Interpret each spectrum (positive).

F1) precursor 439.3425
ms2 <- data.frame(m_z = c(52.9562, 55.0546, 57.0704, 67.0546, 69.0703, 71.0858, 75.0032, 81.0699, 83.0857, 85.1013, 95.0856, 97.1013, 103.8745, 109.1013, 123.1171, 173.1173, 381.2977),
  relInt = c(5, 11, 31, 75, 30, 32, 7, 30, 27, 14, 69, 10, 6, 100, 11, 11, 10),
  annotation = c(NA, "C4H7+", "C4H9+", "C5H7+", "C5H9+", "C5H11+", NA, "C6H9+", "C6H11+", "C6H13+", "C7H11+", "C7H13+", NA, "C8H13+", "C9H15+", "C9H17O3+", NA))
Assignment: Ion formula probably C26H47O5+. Observed at 8.9 min.

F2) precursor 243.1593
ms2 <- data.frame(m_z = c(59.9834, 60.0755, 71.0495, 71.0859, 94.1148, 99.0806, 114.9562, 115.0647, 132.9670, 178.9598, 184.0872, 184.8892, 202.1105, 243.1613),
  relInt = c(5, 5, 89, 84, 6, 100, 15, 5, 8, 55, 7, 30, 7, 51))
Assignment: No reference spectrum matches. Candidate ion formulas, none certain: C13H23O4+ (46% of fragment height). If right, neutral C13H22O4, [M+H]+. Assuming C13H23O4+: assigned ions: 99.0806 C6H11O+, 71.0859 C5H11+, 71.0495 C4H7O+. Observed at 9.1 min.

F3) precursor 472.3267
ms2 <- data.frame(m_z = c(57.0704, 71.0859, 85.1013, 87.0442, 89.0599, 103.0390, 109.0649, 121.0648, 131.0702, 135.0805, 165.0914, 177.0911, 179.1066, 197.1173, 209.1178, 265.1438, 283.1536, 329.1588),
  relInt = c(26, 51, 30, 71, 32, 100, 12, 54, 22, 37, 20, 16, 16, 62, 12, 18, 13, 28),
  annotation = c("C4H9+", "C5H11+", "C6H13+", "C4H7O2+", NA, "C4H7O3+", "C7H9O+", "C8H9O+", "C6H11O3+", "C9H11O+", "C10H13O2+", "C11H13O2+", "C11H15O2+", "C11H17O3+", "C12H17O3+", NA, "C15H23O5+ (loss of C10H23NO2)", "C16H25O7+ (loss of C9H21N)"))
Assignment: [M+NH4]+ of C25H42O7; a weak lead is CCCCCCCCCc1ccc(OCCOCCOCCOCCOCC(=O)O)cc1 or something close to it. Observed at 7.7 min.
Candidates for C25H42O7 [M+NH4]+, with the chance of each: 0.21 CCCCCCCCCc1ccc(OCCOCCOCCOCCOCC(=O)O)cc1; 0.09 CCC(C)CCC(CC)c1ccc(OCCOCCOCCOCCOCC(=O)O)cc1; 0.05 CCCCCCC(C)(C)c1ccc(OCCOCCOCCOCCOCC(=O)O)cc1 (in silico); 0.65 something else

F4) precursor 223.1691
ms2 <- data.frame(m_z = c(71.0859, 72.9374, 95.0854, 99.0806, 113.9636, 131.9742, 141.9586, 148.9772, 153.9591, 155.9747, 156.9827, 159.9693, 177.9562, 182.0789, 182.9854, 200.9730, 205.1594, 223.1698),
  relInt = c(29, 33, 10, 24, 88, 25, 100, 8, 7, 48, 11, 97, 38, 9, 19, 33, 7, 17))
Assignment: Ion formula C14H23O2+; adduct and structure open. A better scan would help confirm this. Some main peaks are unassigned, so the spectrum may be mixed. Observed at 6.5 min.

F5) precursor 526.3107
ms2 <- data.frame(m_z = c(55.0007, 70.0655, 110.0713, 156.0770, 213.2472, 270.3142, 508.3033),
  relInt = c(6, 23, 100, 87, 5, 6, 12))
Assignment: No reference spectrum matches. Candidate ion formulas, none certain: C26H44N3O8+ (80% of fragment height). Low-mass fragments fit 156.0770 C6H10N3O2+, 110.0713 C5H8N3+, 70.0655 C4H8N+. Commonly read as 110.0713 (histidine immonium), 70.0655 (proline immonium), though other structures fit. Observed at 6.0 min.

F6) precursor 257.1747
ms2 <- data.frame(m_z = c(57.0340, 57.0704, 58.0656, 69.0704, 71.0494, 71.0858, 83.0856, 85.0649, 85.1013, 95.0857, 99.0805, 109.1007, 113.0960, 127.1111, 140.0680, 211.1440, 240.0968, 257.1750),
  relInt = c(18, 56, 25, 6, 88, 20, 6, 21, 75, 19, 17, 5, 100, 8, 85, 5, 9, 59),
  annotation = c("C3H5O+", "C4H9+", NA, "C5H9+ (loss of C9H16O4)", "C4H7O+ (loss of C10H18O3)", "C5H11+ (loss of C9H14O4)", "C6H11+ (loss of C8H14O4)", "C5H9O+ (loss of C9H16O3)", "C6H13+ (loss of C8H12O4)", "C7H11+ (loss of C7H14O4)", "C6H11O+ (loss of C8H14O3)", "C8H13+ (loss of C6H12O4)", "C7H13O+ (loss of C7H12O3)", "C8H15O+ (loss of C6H10O3)", NA, NA, NA, "C14H25O4+ precursor"))
Assignment: Ion formula probably C14H25O4+. Observed at 6.7 min.

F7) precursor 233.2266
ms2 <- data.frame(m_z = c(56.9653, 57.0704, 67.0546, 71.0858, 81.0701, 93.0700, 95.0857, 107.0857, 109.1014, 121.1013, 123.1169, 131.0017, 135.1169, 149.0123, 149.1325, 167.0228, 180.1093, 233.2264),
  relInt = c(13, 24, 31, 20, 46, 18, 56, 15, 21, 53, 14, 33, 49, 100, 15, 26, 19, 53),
  annotation = c(NA, "C4H9+ (loss of C13H20)", "C5H7+ (loss of C12H22)", "C5H11+ (loss of C12H18)", "C6H9+ (loss of C11H20)", "C7H9+ (loss of C10H20)", "C7H11+ (loss of C10H18)", "C8H11+ (loss of C9H18)", "C8H13+ (loss of C9H16)", "C9H13+ (loss of C8H16)", "C9H15+ (loss of C8H14)", NA, "C10H15+ (loss of C7H14)", NA, "C11H17+ (loss of C6H12)", NA, NA, "C17H29+ precursor"))
Assignment: Ion formula probably C17H29+. Observed at 7.7 min.

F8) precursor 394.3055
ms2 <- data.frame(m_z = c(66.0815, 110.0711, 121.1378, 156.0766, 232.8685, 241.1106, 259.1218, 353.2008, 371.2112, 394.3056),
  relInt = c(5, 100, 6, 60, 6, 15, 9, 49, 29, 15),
  annotation = c(NA, "C5H8N3+", NA, "C6H10N3O2+", NA, NA, NA, NA, NA, "C22H40N3O3+ precursor"))
Assignment: Ion C22H40N3O3+, likely [M+H]+ of C22H39N3O3; structure open. Observed at 6.5 min.
Candidates for C22H39N3O3 [M+H]+, with the chance of each: 0.14 C16:0 N-Acyl Histidine, CCCCCCCCCCCCCCCC(=O)NC(Cc1cnc[nH]1)C(=O)O; 0.86 something else

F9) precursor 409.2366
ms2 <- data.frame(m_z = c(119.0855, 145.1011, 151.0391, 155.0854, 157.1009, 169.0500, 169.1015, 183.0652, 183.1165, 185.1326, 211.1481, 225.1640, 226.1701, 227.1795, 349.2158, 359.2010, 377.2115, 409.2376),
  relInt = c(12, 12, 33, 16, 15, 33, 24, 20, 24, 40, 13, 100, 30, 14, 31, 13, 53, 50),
  annotation = c("C9H11+", "C11H13+", "C8H7O3+", "C12H11+", "C12H13+", "C8H9O4+", "C13H13+", "C9H11O4+", "C14H15+", "C14H17+", "C16H19+ (loss of C10H14O4)", "C17H21+ (loss of C9H12O4)", NA, "C17H23+ (loss of C9H10O4)", "C24H29O2+ (loss of C2H4O2)", "C25H27O2+ (loss of CH6O2)", "C25H29O3+ (loss of CH4O)", "C26H33O4+ precursor"))
Assignment: Ion formula probably C26H33O4+. Observed at 6.7 min.

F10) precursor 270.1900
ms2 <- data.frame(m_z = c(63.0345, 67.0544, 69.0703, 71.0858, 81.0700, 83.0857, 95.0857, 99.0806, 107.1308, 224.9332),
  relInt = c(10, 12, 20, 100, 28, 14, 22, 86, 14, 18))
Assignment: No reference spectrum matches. No formula scored well. Low-mass fragments fit 99.0806 C6H11O+, 95.0857 C7H11+, 83.0857 C6H11+, 81.0700 C6H9+, 71.0858 C5H11+, 69.0703 C5H9+, 67.0544 C5H7+. Observed at 6.9 min.

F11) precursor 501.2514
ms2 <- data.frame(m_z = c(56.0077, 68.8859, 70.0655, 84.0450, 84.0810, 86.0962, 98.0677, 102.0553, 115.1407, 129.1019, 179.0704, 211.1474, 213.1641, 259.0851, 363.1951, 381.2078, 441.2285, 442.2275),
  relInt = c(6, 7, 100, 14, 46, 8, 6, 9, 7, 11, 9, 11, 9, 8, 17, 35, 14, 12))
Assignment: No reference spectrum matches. No formula scored well. Low-mass fragments fit 102.0553 C4H8NO2+, 86.0962 C5H12N+, 84.0810 C5H10N+, 84.0450 C4H6NO+, 70.0655 C4H8N+. Commonly read as 84.0810 (lysine or pipecolate immonium), 70.0655 (proline immonium), though other structures fit. Observed at 6.2 min.

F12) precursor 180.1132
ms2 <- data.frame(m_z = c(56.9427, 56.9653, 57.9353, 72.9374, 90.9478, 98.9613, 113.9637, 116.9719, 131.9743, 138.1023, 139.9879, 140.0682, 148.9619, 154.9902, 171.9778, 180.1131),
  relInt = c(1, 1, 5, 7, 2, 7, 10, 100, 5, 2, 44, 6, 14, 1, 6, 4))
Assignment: Ion formula probably C9H14N3O+. This ion alone may not settle the call. Some main peaks are unassigned, so the spectrum may be mixed. Observed at 8.8 min.

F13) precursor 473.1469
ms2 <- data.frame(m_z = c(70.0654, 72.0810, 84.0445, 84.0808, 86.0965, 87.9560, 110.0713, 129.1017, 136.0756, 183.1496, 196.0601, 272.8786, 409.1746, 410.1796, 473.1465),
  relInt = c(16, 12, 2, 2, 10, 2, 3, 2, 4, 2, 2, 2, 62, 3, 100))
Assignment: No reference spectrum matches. No formula scored well. Low-mass fragments fit 136.0756 C8H10NO+, 86.0965 C5H12N+, 72.0810 C4H10N+, 70.0654 C4H8N+. Commonly read as 86.0965 (leucine or isoleucine immonium), 70.0654 (proline immonium), though other structures fit. Observed at 6.0 min.

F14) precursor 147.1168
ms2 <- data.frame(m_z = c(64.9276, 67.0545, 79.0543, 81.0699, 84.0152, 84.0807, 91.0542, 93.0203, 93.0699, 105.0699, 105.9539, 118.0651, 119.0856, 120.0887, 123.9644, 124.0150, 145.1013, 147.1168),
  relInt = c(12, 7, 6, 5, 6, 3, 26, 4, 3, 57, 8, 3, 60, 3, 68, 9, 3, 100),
  annotation = c(NA, "C5H7+ (loss of C6H8)", "C6H7+ (loss of C5H8)", "C6H9+ (loss of C5H6)", NA, NA, "C7H7+ (loss of C4H8)", NA, "C7H9+ (loss of C4H6)", "C8H9+ (loss of C3H6)", NA, NA, "C9H11+ (loss of C2H4)", NA, NA, NA, NA, "C11H15+ precursor"))
Assignment: Ion formula probably C11H15+. Observed at 6.3 min.

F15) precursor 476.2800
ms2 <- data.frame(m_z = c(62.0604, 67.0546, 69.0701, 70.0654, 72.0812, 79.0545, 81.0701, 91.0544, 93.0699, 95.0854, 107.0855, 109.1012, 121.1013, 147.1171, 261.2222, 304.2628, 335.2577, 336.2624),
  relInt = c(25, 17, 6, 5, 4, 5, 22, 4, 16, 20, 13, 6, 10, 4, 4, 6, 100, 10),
  annotation = c("C2H8NO+", "C5H7+", "C5H9+", "C4H8N+", "C4H10N+", "C6H7+", "C6H9+", "C7H7+", "C7H9+", "C7H11+", "C8H11+", "C8H13+", "C9H13+", NA, "C18H29O+", "C20H34NO+ (loss of C3H9O6P)", "C21H35O3+ (loss of C2H8NO4P)", NA))
Assignment: Tentatively the lipid LPE 18:3 (C23H42NO7P, [M+H]+). Observed at 6.5 min.

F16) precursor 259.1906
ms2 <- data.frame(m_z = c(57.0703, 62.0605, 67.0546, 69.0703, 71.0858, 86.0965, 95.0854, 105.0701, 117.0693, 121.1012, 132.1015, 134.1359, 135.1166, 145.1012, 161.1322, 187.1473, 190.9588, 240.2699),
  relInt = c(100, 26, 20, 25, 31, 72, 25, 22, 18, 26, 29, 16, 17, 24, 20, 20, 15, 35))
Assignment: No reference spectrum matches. No formula scored well. Low-mass fragments fit 95.0854 C7H11+, 86.0965 C5H12N+, 71.0858 C5H11+, 69.0703 C5H9+, 67.0546 C5H7+, 57.0703 C4H9+. Commonly read as 86.0965 (leucine or isoleucine immonium), though other structures fit. Observed at 6.3 min.

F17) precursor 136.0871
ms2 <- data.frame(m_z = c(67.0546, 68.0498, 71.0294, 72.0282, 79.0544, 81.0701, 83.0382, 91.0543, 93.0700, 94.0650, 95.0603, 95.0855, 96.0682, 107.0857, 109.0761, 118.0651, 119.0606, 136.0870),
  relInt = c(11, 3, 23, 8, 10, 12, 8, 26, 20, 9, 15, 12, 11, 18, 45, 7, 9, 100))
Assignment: Ion formula C7H10N3+; adduct and structure open. Observed at 7.6 min.

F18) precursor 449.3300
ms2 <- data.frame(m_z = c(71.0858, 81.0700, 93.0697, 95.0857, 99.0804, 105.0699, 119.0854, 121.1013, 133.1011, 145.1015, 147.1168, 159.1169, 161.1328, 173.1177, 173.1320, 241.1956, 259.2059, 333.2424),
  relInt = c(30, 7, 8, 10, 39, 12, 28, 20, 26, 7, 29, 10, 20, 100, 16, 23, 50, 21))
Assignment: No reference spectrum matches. Candidate ion formulas, none certain: C24H49O5S+ (87% of fragment height). Low-mass fragments fit 173.1320 C13H17+, 173.1177 C9H17O3+, 161.1328 C12H17+, 159.1169 C12H15+, 147.1168 C11H15+, 145.1015 C11H13+, 133.1011 C10H13+, 121.1013 C9H13+, 119.0854 C9H11+, 105.0699 C8H9+, 99.0804 C6H11O+, 95.0857 C7H11+, 93.0697 C7H9+, 81.0700 C6H9+, 71.0858 C5H11+. Observed at 8.1 min.

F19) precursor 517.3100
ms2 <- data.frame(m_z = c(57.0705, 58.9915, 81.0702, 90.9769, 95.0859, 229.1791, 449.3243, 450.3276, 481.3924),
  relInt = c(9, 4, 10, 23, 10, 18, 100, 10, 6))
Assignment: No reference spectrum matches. No formula scored well. Low-mass fragments fit 95.0859 C7H11+, 81.0702 C6H9+, 57.0705 C4H9+. Observed at 9.2 min.

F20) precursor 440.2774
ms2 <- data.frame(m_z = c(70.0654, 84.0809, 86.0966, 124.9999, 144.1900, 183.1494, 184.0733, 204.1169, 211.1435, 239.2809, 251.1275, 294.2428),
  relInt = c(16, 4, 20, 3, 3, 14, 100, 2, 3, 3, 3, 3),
  annotation = c("C4H8N+", NA, "C5H12N+", NA, NA, NA, "C5H15NO4P+", NA, NA, NA, NA, NA))
Assignment: Ion C20H43NO7P+, likely [M+H]+ of C20H42NO7P; structure open. Likely class: Glycerophospholipids. Observed at 5.9 min.

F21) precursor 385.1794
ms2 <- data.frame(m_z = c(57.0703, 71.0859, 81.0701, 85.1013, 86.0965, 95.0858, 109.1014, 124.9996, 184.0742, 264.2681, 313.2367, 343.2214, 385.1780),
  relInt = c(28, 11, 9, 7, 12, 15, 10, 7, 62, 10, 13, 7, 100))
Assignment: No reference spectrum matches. Candidate ion formulas, none certain: C21H26ClN4O+ (73% of fragment height). Low-mass fragments fit 109.1014 C8H13+, 95.0858 C7H11+, 86.0965 C5H12N+, 85.1013 C6H13+, 81.0701 C6H9+, 71.0859 C5H11+, 57.0703 C4H9+. Observed at 8.1 min.

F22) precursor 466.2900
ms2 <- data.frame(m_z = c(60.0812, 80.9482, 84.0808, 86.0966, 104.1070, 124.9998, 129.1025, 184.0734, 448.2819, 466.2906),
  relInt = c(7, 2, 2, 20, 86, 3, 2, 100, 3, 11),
  annotation = c("C3H10N+", NA, NA, "C5H12N+", "C5H14NO+", NA, NA, "C5H15NO4P+", NA, "C22H45NO7P+ precursor"))
Assignment: Ion C22H45NO7P+, likely [M+H]+ of C22H44NO7P; structure open. Likely class: Glycerophospholipids. Observed at 6.1 min.

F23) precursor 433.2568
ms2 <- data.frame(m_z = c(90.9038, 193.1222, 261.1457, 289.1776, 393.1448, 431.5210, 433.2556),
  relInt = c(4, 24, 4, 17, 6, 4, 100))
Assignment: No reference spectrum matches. Candidate ion formulas, none certain: C23H38NaO6+ (63% of fragment height). Observed at 7.6 min.

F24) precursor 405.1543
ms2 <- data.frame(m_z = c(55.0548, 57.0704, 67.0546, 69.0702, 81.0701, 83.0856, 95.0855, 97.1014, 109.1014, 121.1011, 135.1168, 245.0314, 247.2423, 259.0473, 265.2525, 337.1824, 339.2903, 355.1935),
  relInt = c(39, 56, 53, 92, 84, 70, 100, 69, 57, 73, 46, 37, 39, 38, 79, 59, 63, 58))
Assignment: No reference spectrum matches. Candidate ion formulas, none certain: C20H23F2N4OS+ (80% of fragment height); C21H25O8+ (67% of fragment height). If right, neutral C20H22F2N4OS, [M+H]+. Assuming C20H23F2N4OS+: fragment formulas: 245.0314 C8H7F2N4OS+, 135.1168 C10H15+, 121.1011 C9H13+, 109.1014 C8H13+, 97.1014 C7H13+, 95.0855 C7H11+, 83.0856 C6H11+, 81.0701 C6H9+, 69.0702 C5H9+, 67.0546 C5H7+, 57.0704 C4H9+, 55.0548 C4H7+. Observed at 8.5 min.

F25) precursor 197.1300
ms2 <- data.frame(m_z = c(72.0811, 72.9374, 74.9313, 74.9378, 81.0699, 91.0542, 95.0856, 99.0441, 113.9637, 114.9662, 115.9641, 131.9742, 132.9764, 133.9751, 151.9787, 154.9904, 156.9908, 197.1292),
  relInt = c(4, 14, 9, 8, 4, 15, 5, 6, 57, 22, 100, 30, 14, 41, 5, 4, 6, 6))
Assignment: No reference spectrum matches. No formula scored well. Low-mass fragments fit 99.0441 C5H7O2+, 91.0542 C7H7+. Commonly read as 91.0542 (benzyl or tropylium), though other structures fit. Observed at 6.5 min.

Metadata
Organism or sample type: Escherichia coli
Mass spectrometer: Q Exactive
Preparation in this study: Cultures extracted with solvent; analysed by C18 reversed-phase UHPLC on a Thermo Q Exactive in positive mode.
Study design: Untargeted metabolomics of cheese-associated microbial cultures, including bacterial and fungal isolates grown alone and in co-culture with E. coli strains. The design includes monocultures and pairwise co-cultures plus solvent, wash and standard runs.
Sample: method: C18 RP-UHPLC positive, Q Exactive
Study: cheese cultures - Jan 2018
Accession: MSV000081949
